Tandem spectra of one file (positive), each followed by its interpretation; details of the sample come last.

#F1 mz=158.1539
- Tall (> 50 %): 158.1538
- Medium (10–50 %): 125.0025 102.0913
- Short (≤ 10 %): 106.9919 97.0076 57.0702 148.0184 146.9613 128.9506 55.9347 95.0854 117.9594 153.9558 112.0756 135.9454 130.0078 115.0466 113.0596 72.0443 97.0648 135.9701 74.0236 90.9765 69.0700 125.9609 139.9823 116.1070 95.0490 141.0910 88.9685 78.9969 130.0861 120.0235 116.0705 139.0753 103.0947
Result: Best ion formula, uncertain: C9H20NO+. Elutes at 4.2 min.

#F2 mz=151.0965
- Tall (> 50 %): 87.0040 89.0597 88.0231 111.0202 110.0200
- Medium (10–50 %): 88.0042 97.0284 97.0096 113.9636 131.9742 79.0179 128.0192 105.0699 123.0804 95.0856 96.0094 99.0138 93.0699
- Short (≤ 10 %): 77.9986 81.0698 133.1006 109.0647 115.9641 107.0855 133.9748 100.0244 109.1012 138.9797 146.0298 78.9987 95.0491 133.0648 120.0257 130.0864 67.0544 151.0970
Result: The ion is C6H15O4+. Much of the strong signal is not assigned to this ion. Elutes at 4.1 min.

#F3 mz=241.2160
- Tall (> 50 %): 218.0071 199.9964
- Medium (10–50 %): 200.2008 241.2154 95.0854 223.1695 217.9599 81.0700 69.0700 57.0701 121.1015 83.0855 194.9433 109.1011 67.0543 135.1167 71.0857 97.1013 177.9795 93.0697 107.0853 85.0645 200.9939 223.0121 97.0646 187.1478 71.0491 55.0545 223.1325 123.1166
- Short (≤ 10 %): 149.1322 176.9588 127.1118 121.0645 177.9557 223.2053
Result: Likely formula C15H28O2 ([M+H]+, ion C15H29O2+). Elutes at 4.5 min.

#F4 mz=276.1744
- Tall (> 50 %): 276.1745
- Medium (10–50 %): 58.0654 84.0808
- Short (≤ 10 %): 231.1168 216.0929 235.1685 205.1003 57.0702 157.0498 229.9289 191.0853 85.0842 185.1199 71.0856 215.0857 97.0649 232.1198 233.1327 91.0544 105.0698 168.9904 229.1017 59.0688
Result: Tentatively cyclobenzaprine, CN(C)CCC=C1c2ccccc2C=Cc2ccccc21 (C20H21N, [M+H]+). (p = 0.54). Elutes at 4.3 min.
Candidates, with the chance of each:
- cyclobenzaprine, CN(C)CCC=C1c2ccccc2C=Cc2ccccc21 as [M+H]+ (0.54)
- E-10-Hydroxyamitriptyline, CN(C)CCC=C1c2ccccc2CC(O)c2ccccc21 as [M+H-H2O]+ (0.12)
- none of these (0.34)
Assigned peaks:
- 58.0654 = C3H8N+
- 84.0808 = C5H10N+
- 231.1168 = C18H15+ (loss of C2H7N)
- 276.1745 = C20H22N+ (precursor)

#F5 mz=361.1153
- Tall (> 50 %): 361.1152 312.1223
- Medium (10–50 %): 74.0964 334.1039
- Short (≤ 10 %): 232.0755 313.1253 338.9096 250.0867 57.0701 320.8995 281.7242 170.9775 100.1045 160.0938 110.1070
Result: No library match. No formula scored well. Precursor loses HCN to 334.1039. Fragments with one fitting formula: 74.0964 C4H12N+. Elutes at 5.1 min.

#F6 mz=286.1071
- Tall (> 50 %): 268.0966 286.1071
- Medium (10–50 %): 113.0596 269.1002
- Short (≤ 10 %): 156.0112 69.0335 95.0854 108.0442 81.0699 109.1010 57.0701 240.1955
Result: Likely Coumarin 343, O=C(O)c1cc2cc3c4c(c2oc1=O)CCCN4CCC3 (C16H15NO4, [M+H]+). (p = 0.81). Elutes at 5.1 min.
Candidates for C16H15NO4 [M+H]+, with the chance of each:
- Coumarin 343, O=C(O)c1cc2cc3c4c(c2oc1=O)CCCN4CCC3 (0.81)
- none of these (0.19)
Assigned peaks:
- 113.0596 = C6H9O2+
- 268.0966 = C16H14NO3+ (loss of H2O)
- 286.1071 = C16H16NO4+ (precursor)

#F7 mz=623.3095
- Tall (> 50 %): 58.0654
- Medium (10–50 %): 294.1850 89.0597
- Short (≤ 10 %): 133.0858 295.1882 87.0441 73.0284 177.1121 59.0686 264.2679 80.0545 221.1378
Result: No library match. No formula scored well. Fragments with one fitting formula: 133.0858 C6H13O3+, 89.0597 C4H9O2+, 58.0654 C3H8N+. Elutes at 4.5 min.

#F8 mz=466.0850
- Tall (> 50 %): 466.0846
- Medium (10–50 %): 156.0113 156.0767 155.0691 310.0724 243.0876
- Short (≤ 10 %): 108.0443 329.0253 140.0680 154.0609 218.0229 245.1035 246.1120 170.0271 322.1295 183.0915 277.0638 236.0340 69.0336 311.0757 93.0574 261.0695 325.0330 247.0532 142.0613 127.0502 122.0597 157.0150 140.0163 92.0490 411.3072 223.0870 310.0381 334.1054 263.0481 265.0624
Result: Tentatively COc1cc(NS(=O)(=O)c2ccc(NS(=O)(=O)c3ccc(N)cc3)cc2)nc(OC)n1 (C18H19N5O6S2, [M+H]+). (p = 0.63). Elutes at 4.5 min.
Candidates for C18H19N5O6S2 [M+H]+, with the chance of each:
- COc1cc(NS(=O)(=O)c2ccc(NS(=O)(=O)c3ccc(N)cc3)cc2)nc(OC)n1 (0.63)
- COc1ncnc(NS(=O)(=O)c2ccc(NS(=O)(=O)c3ccc(N)cc3)cc2)c1OC (0.08)
- none of these (0.29)
Assigned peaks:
- 108.0443 = C6H6NO+
- 154.0609 = C6H8N3O2+
- 155.0691 = C6H9N3O2+•
- 156.0113 = C6H6NO2S+
- 156.0767 = C6H10N3O2+
- 170.0271 = C7H8NO2S+
- 245.1035 = C12H13N4O2+
- 246.1120 = C14H16NO3+
- 310.0724 = C12H14N4O4S+•
- 322.1295 = C17H16N5O2+
- 329.0253 = C12H13N2O5S2+
- 466.0846 = C18H20N5O6S2+ (precursor)

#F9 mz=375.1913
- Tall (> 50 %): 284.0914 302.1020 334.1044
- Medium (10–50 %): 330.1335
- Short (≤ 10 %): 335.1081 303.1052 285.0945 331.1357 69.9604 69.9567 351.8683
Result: Best ion formula, uncertain: C20H27N2O5+. Much of the strong signal is not assigned to this ion. Elutes at 4.5 min.

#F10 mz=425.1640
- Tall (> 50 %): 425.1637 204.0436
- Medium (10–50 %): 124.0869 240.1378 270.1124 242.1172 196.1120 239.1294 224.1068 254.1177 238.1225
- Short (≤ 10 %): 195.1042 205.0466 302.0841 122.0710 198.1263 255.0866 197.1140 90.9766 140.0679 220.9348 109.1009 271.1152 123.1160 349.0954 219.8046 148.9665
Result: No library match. Tentative formulas, best first: C22H25N4O3S+ (score 0.76, explains 85%). The first would be C22H24N4O3S as [M+H]+. If C22H25N4O3S+: main product ions: 302.0841 C16H16NO3S+, 270.1124 C16H16NO3+, 254.1177 C16H16NO2+, 242.1172 C15H16NO2+, 239.1294 C14H15N4+, 124.0869 C6H10N3+. Elutes at 5.0 min.

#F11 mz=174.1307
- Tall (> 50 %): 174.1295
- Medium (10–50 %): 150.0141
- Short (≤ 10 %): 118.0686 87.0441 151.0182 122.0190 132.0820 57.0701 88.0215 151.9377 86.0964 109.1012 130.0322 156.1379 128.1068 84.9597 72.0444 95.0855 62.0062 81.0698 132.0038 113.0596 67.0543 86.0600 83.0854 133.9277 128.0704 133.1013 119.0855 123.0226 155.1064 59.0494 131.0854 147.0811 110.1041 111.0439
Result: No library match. No formula scored well. Precursor loses C4H8 to 118.0686. Fragments with one fitting formula: 86.0964 C5H12N+, 83.0854 C6H11+, 57.0701 C4H9+. Elutes at 4.8 min.

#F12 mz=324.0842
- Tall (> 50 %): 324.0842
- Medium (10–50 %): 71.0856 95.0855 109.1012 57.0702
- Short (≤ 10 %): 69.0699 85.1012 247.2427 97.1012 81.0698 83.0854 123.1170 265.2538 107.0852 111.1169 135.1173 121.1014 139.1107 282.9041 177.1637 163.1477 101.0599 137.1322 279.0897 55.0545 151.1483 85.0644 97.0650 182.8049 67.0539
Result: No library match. Tentative formulas, best first: C11H19NO8P+ (score 0.25, explains 75%). Fragments with one fitting formula: 123.1170 C9H15+, 121.1014 C9H13+, 111.1169 C8H15+, 109.1012 C8H13+, 107.0852 C8H11+, 101.0599 C5H9O2+, 97.1012 C7H13+, 97.0650 C6H9O+, 95.0855 C7H11+, 85.1012 C6H13+, 85.0644 C5H9O+, 83.0854 C6H11+, 81.0698 C6H9+, 71.0856 C5H11+, 69.0699 C5H9+, 67.0539 C5H7+, 57.0702 C4H9+, 55.0545 C4H7+. Elutes at 5.0 min.

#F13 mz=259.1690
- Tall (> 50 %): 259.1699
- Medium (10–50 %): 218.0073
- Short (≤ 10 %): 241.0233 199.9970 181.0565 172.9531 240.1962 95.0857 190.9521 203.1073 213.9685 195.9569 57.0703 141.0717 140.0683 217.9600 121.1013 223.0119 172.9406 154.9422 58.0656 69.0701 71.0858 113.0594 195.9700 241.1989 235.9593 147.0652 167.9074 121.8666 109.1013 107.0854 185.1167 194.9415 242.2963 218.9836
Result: Best ion formula, uncertain: C17H23O2+. May be an in-source fragment. Elutes at 4.9 min.

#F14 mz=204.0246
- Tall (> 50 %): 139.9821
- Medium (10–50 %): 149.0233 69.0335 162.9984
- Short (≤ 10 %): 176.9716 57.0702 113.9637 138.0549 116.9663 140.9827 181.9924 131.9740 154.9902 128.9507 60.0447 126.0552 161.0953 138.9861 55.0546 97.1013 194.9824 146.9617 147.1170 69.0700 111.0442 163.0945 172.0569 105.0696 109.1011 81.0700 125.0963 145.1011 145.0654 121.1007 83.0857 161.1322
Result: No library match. No formula scored well. Elutes at 4.9 min.

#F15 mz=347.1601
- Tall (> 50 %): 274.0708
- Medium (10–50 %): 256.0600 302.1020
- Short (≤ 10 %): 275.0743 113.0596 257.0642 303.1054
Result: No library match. Tentative formulas, best first: C18H23N2O5+ (score 0.59, explains 57%). The first would be C18H22N2O5 as [M+H]+. If C18H23N2O5+: assigned ions: 302.1020 C16H16NO5+, 274.0708 C14H12NO5+. Precursor loses C2H7N to 302.1020. Elutes at 4.9 min.

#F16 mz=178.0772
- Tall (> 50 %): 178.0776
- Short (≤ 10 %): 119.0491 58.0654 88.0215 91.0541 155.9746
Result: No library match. No formula scored well. Elutes at 4.6 min.

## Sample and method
Instrument: Q Exactive
Study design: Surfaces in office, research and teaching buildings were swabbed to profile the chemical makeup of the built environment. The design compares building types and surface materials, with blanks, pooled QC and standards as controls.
Method: C18 positive ESI Q Exactive Plus
Run type: standard
Data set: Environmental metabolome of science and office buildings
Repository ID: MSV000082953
